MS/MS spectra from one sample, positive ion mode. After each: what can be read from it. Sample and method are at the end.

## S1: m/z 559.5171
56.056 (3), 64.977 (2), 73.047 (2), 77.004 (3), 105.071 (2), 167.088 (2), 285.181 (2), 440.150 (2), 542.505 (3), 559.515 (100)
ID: Ion formula probably C34H68N2NaO2+. Another ion of the same compound would help confirm this. It comes off at 781 s.

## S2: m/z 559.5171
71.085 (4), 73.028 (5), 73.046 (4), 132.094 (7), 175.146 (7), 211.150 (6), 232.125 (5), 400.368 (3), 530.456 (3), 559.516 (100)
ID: Ion formula probably C34H68N2NaO2+. Another ion of the same compound would help confirm this. It comes off at 776 s.

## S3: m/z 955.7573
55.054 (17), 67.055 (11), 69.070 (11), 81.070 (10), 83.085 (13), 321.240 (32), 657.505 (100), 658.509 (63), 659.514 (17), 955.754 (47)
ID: Ion formula probably C57H104NaO9+. It comes off at 750 s.
Peaks:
  55.054 = C4H7+
  67.055 = C5H7+
  69.070 = C5H9+
  81.070 = C6H9+
  83.085 = C6H11+
  658.509 = C39H71NaO6+•
  955.754 = precursor

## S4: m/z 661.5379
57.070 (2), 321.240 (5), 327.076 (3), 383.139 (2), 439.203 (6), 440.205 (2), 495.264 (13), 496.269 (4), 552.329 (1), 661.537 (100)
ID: Ion formula probably C39H74NaO6+. It comes off at 740 s.

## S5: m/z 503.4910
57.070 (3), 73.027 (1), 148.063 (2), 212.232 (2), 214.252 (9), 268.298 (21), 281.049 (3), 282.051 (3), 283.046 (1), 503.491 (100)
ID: Ion formula probably C31H64N2NaO+. Another ion of the same compound would help confirm this. (p = 0.68). It comes off at 799 s.
Peaks:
  57.070 = C4H9+
  214.252 = C14H32N+
  268.298 = C18H38N+
  503.491 = precursor

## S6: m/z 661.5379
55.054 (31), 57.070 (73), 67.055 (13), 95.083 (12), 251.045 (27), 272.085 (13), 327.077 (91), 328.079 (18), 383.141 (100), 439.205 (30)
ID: Ion formula probably C39H74NaO6+. This scan alone may not settle the call. It comes off at 741 s.

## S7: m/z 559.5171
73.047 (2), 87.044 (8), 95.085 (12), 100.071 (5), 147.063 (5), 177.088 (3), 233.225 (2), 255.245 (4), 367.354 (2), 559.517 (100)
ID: Tentatively N-[2-(hexadecanoylamino)ethyl]hexadecanamide, CCCCCCCCCCCCCCCC(=O)NCCNC(=O)CCCCCCCCCCCCCCC or a related isomer (C34H68N2O2, [M+Na]+). Class: Fatty Acyls. Another ion of the same compound would help confirm this. (p = 0.60). It comes off at 783 s.
Peaks:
  87.044 = C4H7O2+
  95.085 = C7H11+
  177.088 = C9H14NaO2+
  233.225 = C17H29+
  367.354 = C24H47O2+
  559.517 = precursor

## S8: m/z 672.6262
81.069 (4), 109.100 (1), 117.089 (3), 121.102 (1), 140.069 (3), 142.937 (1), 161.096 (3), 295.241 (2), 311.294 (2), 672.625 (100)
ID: Ion formula probably C44H82NO3+. This scan alone may not settle the call. (p = 0.72). It comes off at 829 s.
Peaks:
  109.100 = C8H13+
  121.102 = C9H13+
  140.069 = C7H10NO2+
  161.096 = C11H13O+
  295.241 = C22H31+
  311.294 = C20H39O2+
  672.625 = precursor

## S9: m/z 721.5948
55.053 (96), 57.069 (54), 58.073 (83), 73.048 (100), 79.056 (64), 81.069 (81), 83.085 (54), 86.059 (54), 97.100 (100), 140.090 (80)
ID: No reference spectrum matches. No formula scored well. Low-mass fragments fit 97.100 C7H13+, 83.085 C6H11+, 81.069 C6H9+, 57.069 C4H9+. It comes off at 746 s.

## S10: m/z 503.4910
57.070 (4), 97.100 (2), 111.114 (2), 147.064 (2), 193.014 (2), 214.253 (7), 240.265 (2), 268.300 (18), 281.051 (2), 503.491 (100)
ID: Ion formula probably C31H64N2NaO+. Another ion of the same compound would help confirm this. (p = 0.64). It comes off at 798 s.
Peaks:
  57.070 = C4H9+
  97.100 = C7H13+
  214.253 = C14H32N+
  268.300 = C18H38N+
  503.491 = precursor

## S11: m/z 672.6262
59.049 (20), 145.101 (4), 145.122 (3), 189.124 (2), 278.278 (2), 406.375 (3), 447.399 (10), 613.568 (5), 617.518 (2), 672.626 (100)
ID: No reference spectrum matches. Ranked ion formulas (unconfirmed): C44H82NO3+ (score 0.12, explains 34%). Low-mass fragments fit 145.101 C11H13+, 59.049 C3H7O+. It comes off at 773 s.

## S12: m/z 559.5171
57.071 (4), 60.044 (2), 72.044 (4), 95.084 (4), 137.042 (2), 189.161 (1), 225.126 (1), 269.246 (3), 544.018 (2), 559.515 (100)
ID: Ion formula probably C34H68N2NaO2+. Another ion of the same compound would help confirm this. It comes off at 779 s.

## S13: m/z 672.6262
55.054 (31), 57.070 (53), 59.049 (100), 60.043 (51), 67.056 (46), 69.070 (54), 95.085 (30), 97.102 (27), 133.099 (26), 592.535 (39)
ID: A weak lead: Cer 44:4;O2, C44H81NO3, [M+H]+. This scan alone may not settle the call. (p = 0.63). It comes off at 827 s.
Peaks:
  55.054 = C4H7+
  57.070 = C4H9+
  59.049 = C3H7O+
  60.043 = C2H6NO+
  69.070 = C5H9+
  95.085 = C7H11+

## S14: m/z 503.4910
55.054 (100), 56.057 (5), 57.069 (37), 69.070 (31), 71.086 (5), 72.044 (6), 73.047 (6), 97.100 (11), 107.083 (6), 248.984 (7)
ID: Ion formula probably C31H64N2NaO+. Another ion of the same compound would help confirm this. (p = 0.74). It comes off at 800 s.
Peaks:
  55.054 = C4H7+
  57.069 = C4H9+
  69.070 = C5H9+
  71.086 = C5H11+
  72.044 = C3H6NO+
  97.100 = C7H13+

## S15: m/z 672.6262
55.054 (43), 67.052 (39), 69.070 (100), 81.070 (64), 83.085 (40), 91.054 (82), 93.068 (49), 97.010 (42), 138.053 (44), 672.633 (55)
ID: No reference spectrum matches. No formula scored well. Low-mass fragments fit 91.054 C7H7+, 83.085 C6H11+, 81.070 C6H9+, 69.070 C5H9+, 55.054 C4H7+. Possible markers: 91.054 (benzyl or tropylium). It comes off at 824 s.

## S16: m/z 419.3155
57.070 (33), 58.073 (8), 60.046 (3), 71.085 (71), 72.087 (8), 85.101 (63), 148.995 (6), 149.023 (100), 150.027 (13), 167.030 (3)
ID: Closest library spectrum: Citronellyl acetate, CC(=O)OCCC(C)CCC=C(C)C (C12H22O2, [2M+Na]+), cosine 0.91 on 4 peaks; too weak to name it. Ranked ion formulas (unconfirmed): C26H43O4+ (score 0.74, explains 62%). The first would be C26H42O4 as [M+H]+. Assuming C26H43O4+: main product ions: 149.023 C8H5O3+, 85.101 C6H13+, 71.085 C5H11+, 57.070 C4H9+. It comes off at 754 s.

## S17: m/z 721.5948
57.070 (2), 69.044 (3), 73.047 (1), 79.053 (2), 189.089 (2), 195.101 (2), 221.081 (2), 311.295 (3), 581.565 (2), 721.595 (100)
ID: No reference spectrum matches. No formula scored well. Low-mass fragments fit 79.053 C6H7+, 69.044 C3H5N2+, 57.070 C4H9+. It comes off at 747 s.

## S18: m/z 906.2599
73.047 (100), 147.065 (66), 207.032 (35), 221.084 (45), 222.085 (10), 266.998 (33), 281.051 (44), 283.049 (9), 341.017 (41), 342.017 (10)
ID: Reads as siloxane background ion. (p = 0.95). It comes off at 790 s.

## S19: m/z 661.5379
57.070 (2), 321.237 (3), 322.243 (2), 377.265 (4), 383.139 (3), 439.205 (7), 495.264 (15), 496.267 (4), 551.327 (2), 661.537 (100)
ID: Ion formula probably C39H74NaO6+. It comes off at 741 s.

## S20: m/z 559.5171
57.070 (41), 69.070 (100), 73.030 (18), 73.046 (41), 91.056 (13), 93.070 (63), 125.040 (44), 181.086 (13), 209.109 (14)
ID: Ion formula probably C34H68N2NaO2+. Another ion of the same compound would help confirm this. (p = 0.72). It comes off at 779 s.
Peaks:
  57.070 = C4H9+
  69.070 = C5H9+
  93.070 = C7H9+

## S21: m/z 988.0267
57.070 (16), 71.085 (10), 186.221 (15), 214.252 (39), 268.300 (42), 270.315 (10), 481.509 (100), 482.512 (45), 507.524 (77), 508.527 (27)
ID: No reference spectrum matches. No formula scored well. Low-mass fragments fit 71.085 C5H11+, 57.070 C4H9+. It comes off at 802 s.

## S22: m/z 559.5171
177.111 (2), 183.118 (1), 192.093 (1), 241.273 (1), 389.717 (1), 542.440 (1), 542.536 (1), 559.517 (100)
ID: The ion is C34H68N2NaO2+. Another ion of the same compound would help confirm this. It comes off at 783 s.

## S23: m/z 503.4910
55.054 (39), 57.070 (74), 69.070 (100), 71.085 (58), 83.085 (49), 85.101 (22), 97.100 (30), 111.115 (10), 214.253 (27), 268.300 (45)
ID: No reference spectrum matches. Ranked ion formulas (unconfirmed): C33H63N2O+ (score 0.09, explains 77%). Low-mass fragments fit 97.100 C7H13+, 85.101 C6H13+, 83.085 C6H11+, 71.085 C5H11+, 69.070 C5H9+, 57.070 C4H9+, 55.054 C4H7+. It comes off at 797 s.

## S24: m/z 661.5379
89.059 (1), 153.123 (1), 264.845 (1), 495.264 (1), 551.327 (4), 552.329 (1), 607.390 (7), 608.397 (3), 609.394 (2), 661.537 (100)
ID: Ion formula probably C39H74NaO6+. This scan alone may not settle the call. It comes off at 742 s.

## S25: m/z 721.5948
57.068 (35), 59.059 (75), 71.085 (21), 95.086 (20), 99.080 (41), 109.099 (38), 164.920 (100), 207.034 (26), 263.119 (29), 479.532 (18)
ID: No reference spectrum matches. No formula scored well. Low-mass fragments fit 71.085 C5H11+, 59.059 C2H7N2+. It comes off at 745 s.

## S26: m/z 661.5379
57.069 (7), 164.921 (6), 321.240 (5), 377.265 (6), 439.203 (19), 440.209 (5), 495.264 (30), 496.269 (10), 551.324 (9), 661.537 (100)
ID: Ion formula probably C39H74NaO6+. It comes off at 742 s.

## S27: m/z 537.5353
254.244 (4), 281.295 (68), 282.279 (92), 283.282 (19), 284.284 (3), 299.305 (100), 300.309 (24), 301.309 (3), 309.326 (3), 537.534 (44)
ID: Tentatively N-[2-(hexadecanoylamino)ethyl]hexadecanamide, CCCCCCCCCCCCCCCC(=O)NCCNC(=O)CCCCCCCCCCCCCCC or a related isomer (C34H68N2O2, [M+H]+). Class: Fatty Acyls. (p = 0.67). It comes off at 777 s.
Chance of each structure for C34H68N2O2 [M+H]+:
  N-[2-(hexadecanoylamino)ethyl]hexadecanamide, CCCCCCCCCCCCCCCC(=O)NCCNC(=O)CCCCCCCCCCCCCCC 0.67
  none of these 0.33
Peaks:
  281.295 = C18H37N2+
  282.279 = C18H36NO+
  299.305 = C18H39N2O+
  537.534 = precursor

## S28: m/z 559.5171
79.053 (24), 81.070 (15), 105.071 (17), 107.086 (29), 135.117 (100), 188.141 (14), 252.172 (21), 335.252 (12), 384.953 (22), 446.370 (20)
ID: Likely formula C34H68N2O2 ([M+Na]+, ion C34H68N2NaO2+). Another ion of the same compound would help confirm this. (p = 0.84). It comes off at 781 s.
Peaks:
  79.053 = C6H7+
  81.070 = C6H9+
  107.086 = C8H11+
  135.117 = C10H15+
  188.141 = C11H19NNa+

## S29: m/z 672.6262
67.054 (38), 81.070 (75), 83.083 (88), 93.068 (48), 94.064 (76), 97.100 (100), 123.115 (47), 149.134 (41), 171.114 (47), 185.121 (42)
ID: Ion formula probably C44H82NO3+. This scan alone may not settle the call. It comes off at 829 s.

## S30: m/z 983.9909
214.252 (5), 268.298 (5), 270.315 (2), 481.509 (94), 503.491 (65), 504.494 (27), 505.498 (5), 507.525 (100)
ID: Ion formula probably C62H128N4NaO2+. Another ion of the same compound would help confirm this. (p = 0.59). It comes off at 797 s.
Peaks:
  214.252 = C14H32N+
  268.298 = C18H38N+
  481.509 = C31H65N2O+
  507.525 = C33H67N2O+

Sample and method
Source: Tunicata
MS platform: 6545 Q-TOF LC/MS
Preparation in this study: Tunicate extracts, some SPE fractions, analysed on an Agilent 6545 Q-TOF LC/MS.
Material: tunicate
Method: Agilent 6545 Q-TOF LC/MS
Title: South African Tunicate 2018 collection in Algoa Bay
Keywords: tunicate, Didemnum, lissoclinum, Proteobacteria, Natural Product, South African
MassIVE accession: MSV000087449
